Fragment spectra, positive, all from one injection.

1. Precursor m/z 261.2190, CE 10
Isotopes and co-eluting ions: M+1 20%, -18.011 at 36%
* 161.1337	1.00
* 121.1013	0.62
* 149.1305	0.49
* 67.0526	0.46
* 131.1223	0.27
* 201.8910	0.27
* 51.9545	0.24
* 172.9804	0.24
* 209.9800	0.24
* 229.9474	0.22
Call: Ion formula C18H29O+; adduct and structure open. Possibly formed in the source. Some main peaks are unassigned, so the spectrum may be mixed. It comes off at 8.8 min.

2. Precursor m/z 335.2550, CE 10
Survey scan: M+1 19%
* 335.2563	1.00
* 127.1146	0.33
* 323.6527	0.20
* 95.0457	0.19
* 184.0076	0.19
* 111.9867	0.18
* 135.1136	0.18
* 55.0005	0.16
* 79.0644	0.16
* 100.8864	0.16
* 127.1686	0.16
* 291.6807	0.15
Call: Ion formula C21H35O3+; adduct and structure open. Another ion of the same compound would help confirm this. Some main peaks are unassigned, so the spectrum may be mixed. It comes off at 8.8 min.

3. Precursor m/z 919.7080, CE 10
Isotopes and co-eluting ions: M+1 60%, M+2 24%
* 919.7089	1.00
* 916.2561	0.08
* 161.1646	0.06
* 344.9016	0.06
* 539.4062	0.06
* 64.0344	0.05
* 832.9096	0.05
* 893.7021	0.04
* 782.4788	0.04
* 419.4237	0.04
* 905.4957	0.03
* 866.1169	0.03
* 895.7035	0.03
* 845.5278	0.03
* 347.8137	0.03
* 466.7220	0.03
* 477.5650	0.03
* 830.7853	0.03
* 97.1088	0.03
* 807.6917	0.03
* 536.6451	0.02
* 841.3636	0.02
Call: Tentative composition C57H100KO6+. Another ion of the same compound would help confirm this. It comes off at 8.8 min.

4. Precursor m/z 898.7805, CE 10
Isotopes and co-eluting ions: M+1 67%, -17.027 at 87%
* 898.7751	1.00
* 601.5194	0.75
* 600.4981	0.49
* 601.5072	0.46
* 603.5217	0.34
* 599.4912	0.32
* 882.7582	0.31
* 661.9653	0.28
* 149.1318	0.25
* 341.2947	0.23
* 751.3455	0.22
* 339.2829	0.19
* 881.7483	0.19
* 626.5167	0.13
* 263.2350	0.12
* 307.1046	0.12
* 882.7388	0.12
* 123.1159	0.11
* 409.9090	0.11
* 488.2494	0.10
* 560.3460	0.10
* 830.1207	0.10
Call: Unassigned. It comes off at 8.8 min.

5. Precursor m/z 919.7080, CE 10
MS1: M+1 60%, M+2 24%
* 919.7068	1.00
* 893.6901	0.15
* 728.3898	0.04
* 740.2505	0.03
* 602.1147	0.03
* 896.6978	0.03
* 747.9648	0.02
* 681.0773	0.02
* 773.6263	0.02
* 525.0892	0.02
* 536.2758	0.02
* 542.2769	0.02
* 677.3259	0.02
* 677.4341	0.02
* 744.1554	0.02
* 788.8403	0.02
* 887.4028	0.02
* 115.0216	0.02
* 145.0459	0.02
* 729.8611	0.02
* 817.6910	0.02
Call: Ion formula C57H100KO6+; adduct and structure open. Another ion of the same compound would help confirm this. It comes off at 8.8 min.

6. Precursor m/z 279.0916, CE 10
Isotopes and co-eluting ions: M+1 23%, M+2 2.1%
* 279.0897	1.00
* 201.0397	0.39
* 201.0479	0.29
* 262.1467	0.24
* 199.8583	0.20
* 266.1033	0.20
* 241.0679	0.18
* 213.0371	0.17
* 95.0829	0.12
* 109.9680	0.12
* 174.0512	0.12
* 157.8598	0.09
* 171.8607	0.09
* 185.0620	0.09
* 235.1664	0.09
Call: Ion formula C18H16OP+; adduct and structure open. A better scan would help confirm this. Some main peaks are unassigned, so the spectrum may be mixed. It comes off at 8.8 min.

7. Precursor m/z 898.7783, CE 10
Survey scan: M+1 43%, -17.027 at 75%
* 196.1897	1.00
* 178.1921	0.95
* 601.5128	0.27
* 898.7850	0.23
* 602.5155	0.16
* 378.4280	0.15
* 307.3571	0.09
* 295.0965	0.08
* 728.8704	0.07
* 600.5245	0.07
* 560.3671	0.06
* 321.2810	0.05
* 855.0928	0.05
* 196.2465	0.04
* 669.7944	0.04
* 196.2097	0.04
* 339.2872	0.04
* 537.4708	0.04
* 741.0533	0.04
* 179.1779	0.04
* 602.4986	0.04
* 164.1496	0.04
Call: Tentative composition C57H104NO6+. Some main peaks are unassigned, so the spectrum may be mixed. It comes off at 8.9 min.

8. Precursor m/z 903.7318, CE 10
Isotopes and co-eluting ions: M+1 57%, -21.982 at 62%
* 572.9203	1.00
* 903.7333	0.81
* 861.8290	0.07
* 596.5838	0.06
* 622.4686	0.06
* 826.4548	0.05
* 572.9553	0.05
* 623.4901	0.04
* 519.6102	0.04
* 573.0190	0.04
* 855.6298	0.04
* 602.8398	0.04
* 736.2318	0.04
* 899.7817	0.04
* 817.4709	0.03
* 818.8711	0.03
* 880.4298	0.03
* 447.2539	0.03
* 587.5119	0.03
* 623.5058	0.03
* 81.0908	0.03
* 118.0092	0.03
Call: Tentative composition C57H100NaO6+. Another ion of the same compound would help confirm this. Some main peaks are unassigned, so the spectrum may be mixed. It comes off at 8.9 min.

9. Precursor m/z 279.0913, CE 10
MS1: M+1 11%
* 201.0446	1.00 <C12H10OP+ (C6H6 lost)>
* 279.0918	0.31 <precursor>
* 213.0371	0.23
* 201.0857	0.08
* 212.8941	0.07
* 74.0498	0.06
* 125.9810	0.06
* 134.0227	0.06
* 273.9673	0.06
* 54.9827	0.05
* 71.9510	0.05
Call: Tentatively Triphenylphosphine oxide, O=P(c1ccccc1)(c1ccccc1)c1ccccc1 (C18H15OP, [M+H]+). Likely class: Benzene and substituted derivatives. Confidence 0.64. It comes off at 8.9 min.
Candidates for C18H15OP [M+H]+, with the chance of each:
- Triphenylphosphine oxide, O=P(c1ccccc1)(c1ccccc1)c1ccccc1 (64%)
- something else (36%)

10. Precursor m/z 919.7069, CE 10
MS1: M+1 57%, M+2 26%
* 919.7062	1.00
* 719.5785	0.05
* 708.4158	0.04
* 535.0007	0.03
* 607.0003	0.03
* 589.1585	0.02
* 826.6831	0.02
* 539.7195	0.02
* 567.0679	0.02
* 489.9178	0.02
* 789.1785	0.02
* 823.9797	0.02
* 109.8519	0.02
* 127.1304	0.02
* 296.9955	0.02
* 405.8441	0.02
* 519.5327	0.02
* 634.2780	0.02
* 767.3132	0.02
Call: Ion formula C57H100KO6+; adduct and structure open. Another ion of the same compound would help confirm this. It comes off at 8.9 min.

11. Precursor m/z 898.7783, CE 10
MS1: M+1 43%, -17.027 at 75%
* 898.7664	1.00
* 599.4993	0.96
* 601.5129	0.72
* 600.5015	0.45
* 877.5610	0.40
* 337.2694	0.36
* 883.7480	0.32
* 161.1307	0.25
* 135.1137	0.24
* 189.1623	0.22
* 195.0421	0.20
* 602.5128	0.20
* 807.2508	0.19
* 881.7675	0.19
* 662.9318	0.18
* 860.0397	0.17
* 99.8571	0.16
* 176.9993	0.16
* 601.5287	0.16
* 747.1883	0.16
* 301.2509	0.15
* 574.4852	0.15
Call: Ion formula C57H104NO6+; adduct and structure open. It comes off at 8.9 min.

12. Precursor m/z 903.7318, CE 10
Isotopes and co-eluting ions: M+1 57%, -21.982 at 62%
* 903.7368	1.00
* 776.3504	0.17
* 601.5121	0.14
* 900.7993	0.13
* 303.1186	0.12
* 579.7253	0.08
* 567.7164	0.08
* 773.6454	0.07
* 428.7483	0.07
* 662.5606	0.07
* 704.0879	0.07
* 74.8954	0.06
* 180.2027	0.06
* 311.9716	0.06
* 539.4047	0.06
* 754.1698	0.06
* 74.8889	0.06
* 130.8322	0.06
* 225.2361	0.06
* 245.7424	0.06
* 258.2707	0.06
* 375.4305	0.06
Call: Ion formula C57H100NaO6+; adduct and structure open. Another ion of the same compound would help confirm this. It comes off at 8.9 min.

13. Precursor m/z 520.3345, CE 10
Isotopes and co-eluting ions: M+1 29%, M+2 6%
* 520.3348	1.00 <precursor>
* 184.0719	0.65 <C5H15NO4P+>
* 124.9984	0.14 <C2H6O4P+>
* 87.0265	0.08
* 104.1044	0.08
* 258.1100	0.07
* 310.9277	0.05
* 409.1714	0.05
* 475.3242	0.04
* 163.0137	0.04
* 86.0947	0.04
* 125.8934	0.04
* 167.9703	0.03
* 185.0682	0.03
* 105.1091	0.03
* 296.7099	0.03
* 69.8969	0.03
* 441.3899	0.03
* 457.6968	0.03
* 147.8273	0.03
* 373.1993	0.03
* 202.0295	0.02
Call: Likely the lipid LPC 18:2 (C26H50NO7P, [M+H]+). Confidence 0.74. It comes off at 8.9 min.

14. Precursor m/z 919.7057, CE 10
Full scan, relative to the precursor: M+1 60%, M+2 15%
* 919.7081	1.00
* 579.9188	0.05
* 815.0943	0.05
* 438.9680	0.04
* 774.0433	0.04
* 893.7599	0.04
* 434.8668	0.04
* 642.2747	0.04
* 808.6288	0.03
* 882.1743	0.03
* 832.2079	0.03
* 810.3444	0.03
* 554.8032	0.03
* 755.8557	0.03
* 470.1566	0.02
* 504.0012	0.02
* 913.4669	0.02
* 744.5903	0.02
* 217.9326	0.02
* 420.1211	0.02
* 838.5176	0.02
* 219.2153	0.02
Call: Ion formula C57H100KO6+; adduct and structure open. Another ion of the same compound would help confirm this. It comes off at 8.9 min.

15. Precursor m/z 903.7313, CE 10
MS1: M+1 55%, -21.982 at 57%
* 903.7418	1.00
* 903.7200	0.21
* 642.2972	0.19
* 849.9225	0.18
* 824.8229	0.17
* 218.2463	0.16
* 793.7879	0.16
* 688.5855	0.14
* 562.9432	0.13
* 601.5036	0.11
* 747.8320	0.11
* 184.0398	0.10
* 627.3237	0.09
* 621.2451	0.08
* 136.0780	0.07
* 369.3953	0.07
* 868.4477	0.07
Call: Tentative composition C57H100NaO6+. Another ion of the same compound would help confirm this. Some main peaks are unassigned, so the spectrum may be mixed. It comes off at 8.9 min.

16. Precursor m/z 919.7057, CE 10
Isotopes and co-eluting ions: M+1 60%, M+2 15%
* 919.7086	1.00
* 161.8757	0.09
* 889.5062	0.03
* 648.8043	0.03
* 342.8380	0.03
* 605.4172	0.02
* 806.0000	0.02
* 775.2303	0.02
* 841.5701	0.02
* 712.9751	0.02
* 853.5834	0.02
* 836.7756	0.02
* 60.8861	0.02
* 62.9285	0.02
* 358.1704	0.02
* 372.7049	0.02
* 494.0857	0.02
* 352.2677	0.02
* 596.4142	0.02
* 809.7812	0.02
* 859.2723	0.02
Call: Tentative composition C57H100KO6+. Another ion of the same compound would help confirm this. It comes off at 8.9 min.

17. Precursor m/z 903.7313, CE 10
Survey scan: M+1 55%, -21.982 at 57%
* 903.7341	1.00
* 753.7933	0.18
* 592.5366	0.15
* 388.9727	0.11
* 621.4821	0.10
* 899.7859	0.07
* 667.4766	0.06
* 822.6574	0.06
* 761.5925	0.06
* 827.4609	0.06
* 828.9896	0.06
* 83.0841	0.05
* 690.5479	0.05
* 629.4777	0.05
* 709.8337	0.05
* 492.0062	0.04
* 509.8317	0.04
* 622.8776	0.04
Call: Tentative composition C57H100NaO6+. Another ion of the same compound would help confirm this. It comes off at 8.9 min.

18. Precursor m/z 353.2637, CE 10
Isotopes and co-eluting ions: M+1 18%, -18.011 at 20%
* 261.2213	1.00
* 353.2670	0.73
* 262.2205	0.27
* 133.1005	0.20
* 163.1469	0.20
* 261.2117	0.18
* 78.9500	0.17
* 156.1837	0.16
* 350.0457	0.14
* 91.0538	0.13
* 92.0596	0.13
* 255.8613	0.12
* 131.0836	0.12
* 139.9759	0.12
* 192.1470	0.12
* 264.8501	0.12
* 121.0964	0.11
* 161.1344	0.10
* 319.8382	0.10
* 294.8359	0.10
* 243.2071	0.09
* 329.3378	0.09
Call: Ion formula C21H37O4+; adduct and structure open. A better scan would help confirm this. It comes off at 8.9 min.

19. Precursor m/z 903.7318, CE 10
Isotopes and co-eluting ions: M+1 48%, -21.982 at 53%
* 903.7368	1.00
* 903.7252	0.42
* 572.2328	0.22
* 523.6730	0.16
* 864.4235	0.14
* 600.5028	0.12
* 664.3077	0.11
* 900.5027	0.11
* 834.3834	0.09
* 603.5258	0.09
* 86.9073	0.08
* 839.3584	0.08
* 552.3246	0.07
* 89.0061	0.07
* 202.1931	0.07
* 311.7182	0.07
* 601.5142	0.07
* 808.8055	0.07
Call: Tentative composition C57H100NaO6+. Another ion of the same compound would help confirm this. It comes off at 9.0 min.

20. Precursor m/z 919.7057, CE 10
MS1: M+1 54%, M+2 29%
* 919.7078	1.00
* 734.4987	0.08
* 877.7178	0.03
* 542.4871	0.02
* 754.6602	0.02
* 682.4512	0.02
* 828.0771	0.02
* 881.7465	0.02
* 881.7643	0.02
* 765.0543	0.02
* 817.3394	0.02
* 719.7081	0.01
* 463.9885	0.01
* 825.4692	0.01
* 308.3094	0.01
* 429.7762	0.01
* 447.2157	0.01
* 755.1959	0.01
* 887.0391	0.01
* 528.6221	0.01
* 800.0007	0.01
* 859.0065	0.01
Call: Ion formula C57H100KO6+; adduct and structure open. Another ion of the same compound would help confirm this. It comes off at 9.0 min.

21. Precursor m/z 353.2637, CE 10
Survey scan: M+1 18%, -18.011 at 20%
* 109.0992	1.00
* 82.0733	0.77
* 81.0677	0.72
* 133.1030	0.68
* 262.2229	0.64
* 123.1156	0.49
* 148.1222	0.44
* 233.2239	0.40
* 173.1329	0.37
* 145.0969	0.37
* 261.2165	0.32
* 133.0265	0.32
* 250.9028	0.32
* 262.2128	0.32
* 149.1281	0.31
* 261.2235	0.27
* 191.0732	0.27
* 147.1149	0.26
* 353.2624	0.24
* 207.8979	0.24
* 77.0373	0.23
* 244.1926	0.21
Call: Ion formula C21H37O4+; adduct and structure open. A better scan would help confirm this. Some main peaks are unassigned, so the spectrum may be mixed. It comes off at 9.0 min.

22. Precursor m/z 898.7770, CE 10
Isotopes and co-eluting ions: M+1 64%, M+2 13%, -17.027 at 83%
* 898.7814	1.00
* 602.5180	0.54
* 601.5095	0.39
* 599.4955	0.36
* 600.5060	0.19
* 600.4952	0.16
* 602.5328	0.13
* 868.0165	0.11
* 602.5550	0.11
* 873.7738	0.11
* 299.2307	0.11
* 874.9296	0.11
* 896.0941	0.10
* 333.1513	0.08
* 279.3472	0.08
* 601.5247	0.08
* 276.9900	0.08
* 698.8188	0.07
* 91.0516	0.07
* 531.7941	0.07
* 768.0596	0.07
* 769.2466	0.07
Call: Ion formula C57H104NO6+; adduct and structure open. A better scan would help confirm this. It comes off at 9.0 min.

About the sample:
Acquired on: Waters SYNAPT G2-S
